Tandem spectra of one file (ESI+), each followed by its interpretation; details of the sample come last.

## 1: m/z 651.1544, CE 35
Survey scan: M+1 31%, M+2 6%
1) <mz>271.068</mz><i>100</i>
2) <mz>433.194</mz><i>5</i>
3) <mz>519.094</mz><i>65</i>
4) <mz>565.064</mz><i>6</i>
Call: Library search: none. Formula candidates: C23H32N4O16P+ (score 0.10, explains 88%). tR 60.4 min.

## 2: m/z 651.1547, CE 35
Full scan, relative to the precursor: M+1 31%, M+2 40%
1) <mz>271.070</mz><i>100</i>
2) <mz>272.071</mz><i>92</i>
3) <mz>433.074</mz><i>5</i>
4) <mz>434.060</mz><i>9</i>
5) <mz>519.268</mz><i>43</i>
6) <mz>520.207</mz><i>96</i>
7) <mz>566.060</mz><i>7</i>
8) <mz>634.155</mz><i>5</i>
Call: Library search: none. Formula candidates: C33H32ClN2O8S+ (score 0.10, explains 72%). tR 61.1 min.

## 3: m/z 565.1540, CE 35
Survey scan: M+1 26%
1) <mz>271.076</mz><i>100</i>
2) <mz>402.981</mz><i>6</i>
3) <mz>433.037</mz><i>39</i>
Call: Tentative composition C26H29O14+. A better scan would help confirm this. Confidence 0.82. tR 61.1 min.
Structure candidates for C26H28O14 [M+H]+, most likely first: CC(=O)OCC1OC(OC2=CC(=O)c3c(O)c(C)c(C)c(O)c3C2=O)C(OC(C)=O)C(OC(C)=O)C1OC(C)=O (0.13); other (0.87)
Assigned peaks: 271.076 C19H11O2+

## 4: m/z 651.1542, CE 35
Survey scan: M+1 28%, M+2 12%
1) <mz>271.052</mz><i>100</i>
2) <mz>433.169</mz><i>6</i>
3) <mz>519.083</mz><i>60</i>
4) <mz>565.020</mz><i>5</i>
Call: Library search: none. Formula candidates: C22H36O20P+ (score 0.42, explains 84%). tR 61.2 min.

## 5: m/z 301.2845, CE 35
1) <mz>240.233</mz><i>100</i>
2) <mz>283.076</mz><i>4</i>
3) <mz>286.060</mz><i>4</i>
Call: Likely formula C17H36N2O2 ([M+H]+, ion C17H37N2O2+). Confidence 0.72. tR 61.2 min.
Structure candidates for C17H36N2O2 [M+H]+, most likely first: lauramidopropyl dimethylamine oxide, CCCCCCCCCCCC(=O)NCCC[N+](C)(C)[O-] (0.35); other (0.65)
Assigned peaks: 240.233 C15H30NO+ (loss of C2H7NO)

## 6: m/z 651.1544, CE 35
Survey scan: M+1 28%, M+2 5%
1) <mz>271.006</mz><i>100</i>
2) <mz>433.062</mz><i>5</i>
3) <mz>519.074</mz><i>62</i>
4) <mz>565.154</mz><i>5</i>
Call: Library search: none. Formula candidates: C27H32NaO17+ (score 0.19, explains 91%). tR 61.6 min.

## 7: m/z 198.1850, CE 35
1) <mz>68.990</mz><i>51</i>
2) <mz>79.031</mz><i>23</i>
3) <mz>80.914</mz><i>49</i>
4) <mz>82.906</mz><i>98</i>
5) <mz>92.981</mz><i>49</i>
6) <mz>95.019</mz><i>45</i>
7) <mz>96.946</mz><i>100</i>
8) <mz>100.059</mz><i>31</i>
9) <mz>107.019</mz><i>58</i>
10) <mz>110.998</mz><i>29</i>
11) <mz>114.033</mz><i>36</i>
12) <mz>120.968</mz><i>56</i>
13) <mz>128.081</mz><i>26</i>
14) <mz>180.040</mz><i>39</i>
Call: Tentative composition C12H24NO+. Much of the strong signal is not assigned to this ion. tR 61.9 min.

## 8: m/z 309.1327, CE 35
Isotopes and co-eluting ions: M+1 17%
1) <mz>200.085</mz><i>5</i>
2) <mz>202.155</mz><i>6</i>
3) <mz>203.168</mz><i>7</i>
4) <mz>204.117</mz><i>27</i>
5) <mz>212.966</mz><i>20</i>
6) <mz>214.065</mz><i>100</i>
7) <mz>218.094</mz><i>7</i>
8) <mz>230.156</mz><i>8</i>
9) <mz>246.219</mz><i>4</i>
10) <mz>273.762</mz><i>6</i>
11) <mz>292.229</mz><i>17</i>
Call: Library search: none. Formula candidates: C15H16F3N4+ (score 0.12, explains 30%). tR 62.3 min.

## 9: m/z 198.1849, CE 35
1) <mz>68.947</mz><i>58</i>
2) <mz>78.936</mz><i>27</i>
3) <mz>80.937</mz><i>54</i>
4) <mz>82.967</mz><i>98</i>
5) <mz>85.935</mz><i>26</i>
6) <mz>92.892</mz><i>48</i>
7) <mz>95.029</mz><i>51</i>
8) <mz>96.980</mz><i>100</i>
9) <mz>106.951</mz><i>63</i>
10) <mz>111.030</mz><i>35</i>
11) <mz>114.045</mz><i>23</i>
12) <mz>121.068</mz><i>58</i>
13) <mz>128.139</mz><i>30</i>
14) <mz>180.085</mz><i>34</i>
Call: Tentative composition C12H24NO+. A better scan would help confirm this. Much of the strong signal is not assigned to this ion. The spectrum may be mixed. tR 62.3 min.

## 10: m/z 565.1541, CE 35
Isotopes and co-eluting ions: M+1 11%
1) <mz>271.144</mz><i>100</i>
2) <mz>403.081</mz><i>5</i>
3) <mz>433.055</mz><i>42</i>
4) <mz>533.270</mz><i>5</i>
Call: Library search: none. Formula candidates: C20H30N4O13P+ (score 0.09, explains 74%). tR 62.3 min.

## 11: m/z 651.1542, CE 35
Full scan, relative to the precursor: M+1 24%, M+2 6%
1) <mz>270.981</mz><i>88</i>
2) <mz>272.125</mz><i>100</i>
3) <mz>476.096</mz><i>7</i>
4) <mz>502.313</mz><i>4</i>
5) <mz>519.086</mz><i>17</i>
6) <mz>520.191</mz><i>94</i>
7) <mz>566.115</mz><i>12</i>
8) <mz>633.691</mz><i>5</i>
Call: Ion formula C29H31O17+; adduct and structure open. A better scan would help confirm this. Much of the strong signal is not assigned to this ion. tR 62.3 min.

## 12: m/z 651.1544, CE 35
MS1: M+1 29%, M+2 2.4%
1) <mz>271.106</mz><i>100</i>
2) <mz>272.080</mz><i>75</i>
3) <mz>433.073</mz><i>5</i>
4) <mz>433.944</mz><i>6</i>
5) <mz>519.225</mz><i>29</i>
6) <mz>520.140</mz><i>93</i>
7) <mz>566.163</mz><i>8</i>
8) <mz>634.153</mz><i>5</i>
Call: Ion formula C29H31O17+; adduct and structure open. A better scan would help confirm this. Much of the strong signal is not assigned to this ion. tR 62.3 min.

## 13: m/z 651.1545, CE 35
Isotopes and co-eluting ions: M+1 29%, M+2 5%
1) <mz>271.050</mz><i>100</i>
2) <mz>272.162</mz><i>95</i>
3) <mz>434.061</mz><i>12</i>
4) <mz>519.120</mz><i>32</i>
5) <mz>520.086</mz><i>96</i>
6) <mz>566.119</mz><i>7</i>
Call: Ion formula C29H31O17+; adduct and structure open. A better scan would help confirm this. tR 62.4 min.

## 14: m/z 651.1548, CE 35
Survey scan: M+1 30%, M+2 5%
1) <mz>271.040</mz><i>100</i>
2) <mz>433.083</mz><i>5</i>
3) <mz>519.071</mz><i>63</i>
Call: Ion formula C29H31O17+; adduct and structure open. A better scan would help confirm this. tR 62.4 min.

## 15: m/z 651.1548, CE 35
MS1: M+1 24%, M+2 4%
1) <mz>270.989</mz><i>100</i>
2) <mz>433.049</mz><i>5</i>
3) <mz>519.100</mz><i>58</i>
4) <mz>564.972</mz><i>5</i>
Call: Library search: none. Formula candidates: C23H32N4O16P+ (score 0.09, explains 88%). tR 62.9 min.

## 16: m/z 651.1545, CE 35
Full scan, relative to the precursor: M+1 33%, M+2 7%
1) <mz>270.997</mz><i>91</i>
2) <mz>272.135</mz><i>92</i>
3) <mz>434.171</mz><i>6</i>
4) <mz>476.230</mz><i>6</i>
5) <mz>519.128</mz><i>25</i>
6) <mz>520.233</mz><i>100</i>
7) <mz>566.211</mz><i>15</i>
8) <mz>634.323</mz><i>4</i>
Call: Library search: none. Formula candidates: C35H30F2KN2O4S+ (score 0.16, explains 83%). tR 63.2 min.

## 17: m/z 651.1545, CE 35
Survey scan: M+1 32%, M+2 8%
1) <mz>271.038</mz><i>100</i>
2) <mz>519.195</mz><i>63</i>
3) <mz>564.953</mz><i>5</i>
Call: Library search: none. Formula candidates: C23H32N4O16P+ (score 0.11, explains 83%). tR 63.3 min.

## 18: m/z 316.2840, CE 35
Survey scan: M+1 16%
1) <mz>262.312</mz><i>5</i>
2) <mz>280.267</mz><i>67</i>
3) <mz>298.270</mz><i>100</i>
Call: Tentative composition C18H38NO3+. A better scan would help confirm this. tR 63.4 min.

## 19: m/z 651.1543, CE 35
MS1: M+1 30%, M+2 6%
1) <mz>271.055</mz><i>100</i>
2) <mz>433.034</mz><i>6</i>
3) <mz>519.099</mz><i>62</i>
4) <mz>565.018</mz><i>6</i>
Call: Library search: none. Formula candidates: C33H33O10P2+ (score 0.39, explains 84%). tR 63.8 min.

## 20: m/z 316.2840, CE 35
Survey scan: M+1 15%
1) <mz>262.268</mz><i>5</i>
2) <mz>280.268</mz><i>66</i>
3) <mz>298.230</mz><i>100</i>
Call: Tentative composition C18H38NO3+. A better scan would help confirm this. Much of the strong signal is not assigned to this ion. tR 64.1 min.

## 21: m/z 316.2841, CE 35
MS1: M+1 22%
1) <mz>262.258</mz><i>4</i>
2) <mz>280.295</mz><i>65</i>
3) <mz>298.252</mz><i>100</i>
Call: Tentative composition C18H38NO3+. A better scan would help confirm this. tR 64.2 min.

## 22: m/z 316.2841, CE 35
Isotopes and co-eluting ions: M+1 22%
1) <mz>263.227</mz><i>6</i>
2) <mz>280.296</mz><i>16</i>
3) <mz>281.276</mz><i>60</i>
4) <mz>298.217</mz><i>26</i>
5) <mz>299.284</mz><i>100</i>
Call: Tentative composition C18H38NO3+. Much of the strong signal is not assigned to this ion. tR 64.2 min.

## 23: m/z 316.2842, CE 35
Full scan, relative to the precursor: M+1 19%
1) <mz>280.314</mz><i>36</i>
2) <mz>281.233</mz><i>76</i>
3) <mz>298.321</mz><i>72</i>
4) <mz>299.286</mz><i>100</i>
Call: Tentative composition C18H38NO3+. Much of the strong signal is not assigned to this ion. tR 64.2 min.

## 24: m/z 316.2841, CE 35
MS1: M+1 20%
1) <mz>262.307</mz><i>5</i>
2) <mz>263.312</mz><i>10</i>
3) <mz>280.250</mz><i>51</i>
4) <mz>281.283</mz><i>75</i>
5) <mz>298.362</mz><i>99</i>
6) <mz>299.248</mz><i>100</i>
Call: Tentative composition C18H38NO3+. Much of the strong signal is not assigned to this ion. tR 64.2 min.

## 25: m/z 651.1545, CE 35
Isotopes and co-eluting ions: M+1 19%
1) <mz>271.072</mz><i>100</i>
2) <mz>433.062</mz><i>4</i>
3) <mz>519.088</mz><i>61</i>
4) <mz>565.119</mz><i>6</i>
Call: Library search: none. Formula candidates: C23H32N4O16P+ (score 0.11, explains 93%). tR 64.3 min.

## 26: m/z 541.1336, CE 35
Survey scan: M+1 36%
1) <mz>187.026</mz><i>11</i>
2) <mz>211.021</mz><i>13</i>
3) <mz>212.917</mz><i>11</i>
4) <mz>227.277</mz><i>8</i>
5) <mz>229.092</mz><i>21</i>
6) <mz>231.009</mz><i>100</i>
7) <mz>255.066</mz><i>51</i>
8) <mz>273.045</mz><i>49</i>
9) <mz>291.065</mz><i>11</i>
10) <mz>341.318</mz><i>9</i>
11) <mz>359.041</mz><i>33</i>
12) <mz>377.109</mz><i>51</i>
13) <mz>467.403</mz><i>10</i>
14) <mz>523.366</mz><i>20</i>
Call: Tentative composition C27H25O12+. tR 64.4 min.

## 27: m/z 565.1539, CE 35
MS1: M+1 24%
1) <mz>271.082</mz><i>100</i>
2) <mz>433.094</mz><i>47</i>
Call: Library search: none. Formula candidates: C26H29O14+ (score 0.79, explains 58%). If right, neutral C26H28O14, [M+H]+. If C26H29O14+: main product ions: 433.094 C24H17O8+, 271.082 C12H15O7+. tR 64.6 min.

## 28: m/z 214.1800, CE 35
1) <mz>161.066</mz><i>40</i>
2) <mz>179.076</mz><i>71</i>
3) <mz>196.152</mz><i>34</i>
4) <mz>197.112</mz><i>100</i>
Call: Tentative composition C12H24NO2+. A better scan would help confirm this. Much of the strong signal is not assigned to this ion. tR 64.9 min.

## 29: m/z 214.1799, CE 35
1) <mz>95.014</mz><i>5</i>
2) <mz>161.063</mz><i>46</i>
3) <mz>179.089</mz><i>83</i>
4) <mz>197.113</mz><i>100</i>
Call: Tentative composition C12H24NO2+. A better scan would help confirm this. Much of the strong signal is not assigned to this ion. tR 64.9 min.

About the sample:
Listed for the study as a whole: Petroselinum crispum, blank sample
Acquired on: LTQ-FT (Thermo Fisher Scientific)
Run details: tissue: shoot; organism: Petroselinum crispum; cultivar: Paramount
Title: LC-MS analysis of parsley
Repository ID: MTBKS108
